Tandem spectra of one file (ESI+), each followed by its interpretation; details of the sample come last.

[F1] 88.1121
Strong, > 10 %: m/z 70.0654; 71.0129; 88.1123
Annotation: The ion is C5H14N+. The spectrum may be mixed. It comes off at 1063 s. CE 53.

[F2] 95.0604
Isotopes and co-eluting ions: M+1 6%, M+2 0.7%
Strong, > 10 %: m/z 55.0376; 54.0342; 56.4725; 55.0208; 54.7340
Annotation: Tentative composition C5H7N2+. Some main peaks are unassigned, so the spectrum may be mixed. It comes off at 973 s. CE 53.

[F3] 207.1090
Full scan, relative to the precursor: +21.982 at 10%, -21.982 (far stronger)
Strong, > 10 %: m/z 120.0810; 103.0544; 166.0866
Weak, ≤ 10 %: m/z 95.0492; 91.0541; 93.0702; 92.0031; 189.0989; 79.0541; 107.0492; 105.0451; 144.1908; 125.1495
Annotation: By mass alone: 95.0492 C6H7O+, 93.0702 C7H9+. No confident formula. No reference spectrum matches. It comes off at 992 s. CE 53.

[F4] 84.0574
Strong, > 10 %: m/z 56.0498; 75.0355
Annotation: Tentative composition C3H6N3+. The spectrum may be mixed. It comes off at 1108 s. CE 53.

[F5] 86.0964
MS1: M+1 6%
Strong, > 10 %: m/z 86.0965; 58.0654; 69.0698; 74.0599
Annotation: Neutral losses: NH3 to 69.0698, C2H4 to 58.0654. C5H12N+; most likely C5H11N as [M+H]+. No structure assigned. It comes off at 896 s. CE 53.

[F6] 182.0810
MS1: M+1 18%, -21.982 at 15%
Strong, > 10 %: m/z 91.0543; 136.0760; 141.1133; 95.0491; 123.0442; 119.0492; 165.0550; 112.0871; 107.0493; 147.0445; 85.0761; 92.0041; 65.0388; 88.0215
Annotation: Neutral losses: NH3 to 165.0550, H2O + NH3 to 147.0445, CH2O2 to 136.0760, C2H5NO2 to 107.0493. [M+H]+ of C9H11NO3; probably Tyrosine, NC(Cc1ccc(O)cc1)C(=O)O or a near isomer. Likely class: Carboxylic acids and derivatives. It comes off at 680 s. CE 53.
Chance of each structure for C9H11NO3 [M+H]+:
Tyrosine, NC(Cc1ccc(O)cc1)C(=O)O: 44%
none of these: 56%

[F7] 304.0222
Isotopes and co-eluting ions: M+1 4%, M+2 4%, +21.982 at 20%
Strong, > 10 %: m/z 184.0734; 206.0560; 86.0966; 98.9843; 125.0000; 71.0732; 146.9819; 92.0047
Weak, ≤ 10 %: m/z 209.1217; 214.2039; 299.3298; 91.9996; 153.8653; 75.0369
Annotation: By mass alone: 86.0966 C5H12N+. No confident formula. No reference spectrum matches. It comes off at 902 s. CE 53.

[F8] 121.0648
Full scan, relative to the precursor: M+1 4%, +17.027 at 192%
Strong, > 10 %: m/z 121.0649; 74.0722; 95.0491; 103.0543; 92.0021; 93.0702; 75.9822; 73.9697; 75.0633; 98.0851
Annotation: Neutral losses: H2O to 103.0543, CO to 93.0702. Tentative composition C8H9O+. It comes off at 860 s. CE 53.

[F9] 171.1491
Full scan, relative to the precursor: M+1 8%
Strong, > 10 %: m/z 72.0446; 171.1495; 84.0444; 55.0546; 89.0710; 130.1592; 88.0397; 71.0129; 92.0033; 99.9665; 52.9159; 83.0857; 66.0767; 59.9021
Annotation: Tentatively 3-Cyclohexyl-1,1-dimethylurea, CN(C)C(=O)NC1CCCCC1 (C9H18N2O, [M+H]+). It comes off at 832 s. CE 53.
Chance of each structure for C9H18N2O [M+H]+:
3-Cyclohexyl-1,1-dimethylurea, CN(C)C(=O)NC1CCCCC1: 58%
N,N,4,4,6-pentamethyl-5,6-dihydro-1,3-oxazin-2-amine, CC1CC(C)(C)N=C(N(C)C)O1: 10%
none of these: 32%

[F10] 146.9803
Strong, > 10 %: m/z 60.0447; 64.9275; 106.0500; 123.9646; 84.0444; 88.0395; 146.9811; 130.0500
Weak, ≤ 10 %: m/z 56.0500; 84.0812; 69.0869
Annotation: Likely inorganic or metal-containing ion. This scan alone may not settle the call. The spectrum may be mixed. It comes off at 738 s. CE 53.

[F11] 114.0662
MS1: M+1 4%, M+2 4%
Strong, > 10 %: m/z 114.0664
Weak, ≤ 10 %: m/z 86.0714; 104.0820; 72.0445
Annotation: Neutral losses: CO to 86.0714. [M+H]+ of C4H7N3O, probably Creatinine, CN1CC(=O)NC1=N. It comes off at 1027 s. CE 53.
Chance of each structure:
Creatinine, CN1CC(=O)NC1=N as [M+H]+: 71%
Creatine, CN(CC(=O)O)C(=N)N as [M+H-H2O]+: 5%
none of these: 24%

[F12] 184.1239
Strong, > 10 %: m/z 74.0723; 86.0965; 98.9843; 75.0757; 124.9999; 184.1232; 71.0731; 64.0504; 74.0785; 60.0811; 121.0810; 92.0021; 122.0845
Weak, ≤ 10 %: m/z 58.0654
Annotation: No confident formula. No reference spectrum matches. The spectrum may be mixed. It comes off at 989 s. CE 53.

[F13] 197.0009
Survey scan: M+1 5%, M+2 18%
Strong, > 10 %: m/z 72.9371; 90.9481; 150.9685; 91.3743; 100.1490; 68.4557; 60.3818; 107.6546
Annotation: Likely inorganic or metal-containing ion. It comes off at 1031 s. CE 53.

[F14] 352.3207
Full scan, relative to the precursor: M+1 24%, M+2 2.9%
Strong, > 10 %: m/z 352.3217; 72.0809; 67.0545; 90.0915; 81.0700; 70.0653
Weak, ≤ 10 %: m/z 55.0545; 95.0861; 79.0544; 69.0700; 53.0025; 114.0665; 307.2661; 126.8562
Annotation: Tentatively 2-(dimethylamino)ethyl (9Z,12Z)-octadeca-9,12-dienoate, CCCCCC=CCC=CCCCCCCCC(=O)OCCN(C)C or a related isomer (C22H41NO2, [M+H]+). Likely class: Fatty Acyls. It comes off at 719 s. CE 53.
Chance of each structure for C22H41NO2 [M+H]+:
2-(dimethylamino)ethyl (9Z,12Z)-octadeca-9,12-dienoate, CCCCCC=CCC=CCCCCCCCC(=O)OCCN(C)C: 56%
N-(1-hydroxybutan-2-yl)octadeca-9,12-dienamide, CCCCCC=CCC=CCCCCCCCC(=O)NC(CC)CO: 5%
none of these: 39%

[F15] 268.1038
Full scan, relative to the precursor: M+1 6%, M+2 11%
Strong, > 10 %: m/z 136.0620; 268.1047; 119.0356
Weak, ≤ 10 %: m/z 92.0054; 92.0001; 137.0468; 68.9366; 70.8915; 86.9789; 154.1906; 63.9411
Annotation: Neutral losses: C5H8O4 to 136.0620. Tentatively Adenosine, Nc1ncnc2c1ncn2C1OC(CO)C(O)C1O or a related isomer (C10H13N5O4, [M+H]+). Likely class: Purine nucleosides. It comes off at 790 s. CE 53.
Chance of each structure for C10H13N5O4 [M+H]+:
Adenosine, Nc1ncnc2c1ncn2C1OC(CO)C(O)C1O: 47%
none of these: 53%

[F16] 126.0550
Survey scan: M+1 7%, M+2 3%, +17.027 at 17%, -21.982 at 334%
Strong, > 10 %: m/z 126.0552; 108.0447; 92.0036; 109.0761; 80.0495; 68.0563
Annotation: Neutral losses: H2O to 108.0447, CH2O2 to 80.0495. C6H8NO2+; most likely C6H7NO2 as [M+H]+. No structure assigned. It comes off at 793 s. CE 53.

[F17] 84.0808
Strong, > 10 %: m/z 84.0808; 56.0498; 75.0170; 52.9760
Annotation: Neutral losses: C2H4 to 56.0498. C5H10N+; most likely C5H9N as [M+H]+. No structure assigned. The spectrum may be mixed. It comes off at 950 s. CE 53.
Chance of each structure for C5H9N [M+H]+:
Pentanenitrile, CCCCC#N: 17%
2-Methylbutyronitrile, CCC(C)C#N: 3%
none of these: 80%

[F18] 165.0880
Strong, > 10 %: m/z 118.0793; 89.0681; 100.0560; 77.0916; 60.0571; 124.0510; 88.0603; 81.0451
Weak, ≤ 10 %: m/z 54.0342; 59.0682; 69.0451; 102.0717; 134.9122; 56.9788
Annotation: No confident formula. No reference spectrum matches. The spectrum may be mixed. It comes off at 1008 s. CE 53.

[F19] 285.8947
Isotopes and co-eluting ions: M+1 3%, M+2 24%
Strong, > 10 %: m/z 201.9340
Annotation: Likely inorganic or metal-containing ion. It comes off at 655 s. CE 53.

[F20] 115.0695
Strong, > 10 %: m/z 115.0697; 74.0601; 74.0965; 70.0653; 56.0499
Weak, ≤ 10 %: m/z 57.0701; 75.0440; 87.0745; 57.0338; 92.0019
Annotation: Tentative composition C4H8N3O+. The selected precursor is its M+1 isotope peak. It comes off at 892 s. CE 53.

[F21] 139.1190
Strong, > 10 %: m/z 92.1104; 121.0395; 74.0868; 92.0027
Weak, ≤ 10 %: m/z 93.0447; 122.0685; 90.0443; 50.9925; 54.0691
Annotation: No confident formula. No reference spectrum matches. It comes off at 847 s. CE 53.

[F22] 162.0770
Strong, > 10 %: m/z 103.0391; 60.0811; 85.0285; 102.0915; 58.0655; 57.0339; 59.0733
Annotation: By mass alone: 103.0391 C4H7O3+, 102.0915 C5H12NO+, 85.0285 C4H5O2+, 60.0811 C3H10N+, 58.0655 C3H8N+. Commonly read as 85.0285 (the acylcarnitine marker), though other structures fit. No confident formula. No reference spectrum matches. The spectrum may be mixed. It comes off at 639 s. CE 53.

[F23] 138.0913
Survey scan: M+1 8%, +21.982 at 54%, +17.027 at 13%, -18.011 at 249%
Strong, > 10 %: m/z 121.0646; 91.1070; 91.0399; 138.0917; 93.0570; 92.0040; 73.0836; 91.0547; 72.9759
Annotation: Neutral losses: NH3 to 121.0646. C8H12NO+; most likely C8H11NO as [M+H]+. No structure assigned. It comes off at 639 s. CE 53.

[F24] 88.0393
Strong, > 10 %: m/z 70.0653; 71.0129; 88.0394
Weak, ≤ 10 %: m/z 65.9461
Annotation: Neutral losses: NH3 to 71.0129. The ion is C3H6NO2+. The spectrum may be mixed. It comes off at 1131 s. CE 53.

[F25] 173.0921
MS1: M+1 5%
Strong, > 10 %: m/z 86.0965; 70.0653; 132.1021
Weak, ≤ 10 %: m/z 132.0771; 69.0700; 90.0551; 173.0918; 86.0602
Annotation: C7H13N2O3+; most likely C7H12N2O3 as [M+H]+. No structure assigned. It comes off at 693 s. CE 53.

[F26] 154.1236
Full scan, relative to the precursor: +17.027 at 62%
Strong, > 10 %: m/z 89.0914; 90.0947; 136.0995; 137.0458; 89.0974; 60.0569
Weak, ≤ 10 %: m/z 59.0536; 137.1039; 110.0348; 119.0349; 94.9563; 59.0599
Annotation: No confident formula. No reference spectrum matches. It comes off at 1018 s. CE 53.

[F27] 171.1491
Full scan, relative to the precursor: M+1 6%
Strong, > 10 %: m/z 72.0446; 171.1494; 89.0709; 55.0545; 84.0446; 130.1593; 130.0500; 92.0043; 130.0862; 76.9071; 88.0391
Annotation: Tentatively 3-Cyclohexyl-1,1-dimethylurea, CN(C)C(=O)NC1CCCCC1 (C9H18N2O, [M+H]+). It comes off at 938 s. CE 53.
Chance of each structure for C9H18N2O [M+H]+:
3-Cyclohexyl-1,1-dimethylurea, CN(C)C(=O)NC1CCCCC1: 60%
N,N,4,4,6-pentamethyl-5,6-dihydro-1,3-oxazin-2-amine, CC1CC(C)(C)N=C(N(C)C)O1: 10%
none of these: 30%

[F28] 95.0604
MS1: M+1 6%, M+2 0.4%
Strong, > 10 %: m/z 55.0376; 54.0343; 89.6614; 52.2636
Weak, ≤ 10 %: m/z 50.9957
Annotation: Tentative composition C5H7N2+. Possibly formed in the source. Some main peaks are unassigned, so the spectrum may be mixed. It comes off at 925 s. CE 53.

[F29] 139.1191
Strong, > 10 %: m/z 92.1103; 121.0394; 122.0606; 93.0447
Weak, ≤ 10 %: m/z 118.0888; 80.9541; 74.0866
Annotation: No confident formula. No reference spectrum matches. It comes off at 937 s. CE 53.

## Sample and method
Instrument: Thermo Q Exactive Orbitrap
Study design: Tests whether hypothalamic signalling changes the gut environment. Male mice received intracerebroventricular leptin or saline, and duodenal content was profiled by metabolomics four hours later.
Run type: pooled QC
This injection: chromatography: HILIC; Merck SeQuant ZIC-HILIC (150 x 2.1 mm, 5 µm); material: Duodenum; treatment group: Quality Control; sample source: Quality Control
Study: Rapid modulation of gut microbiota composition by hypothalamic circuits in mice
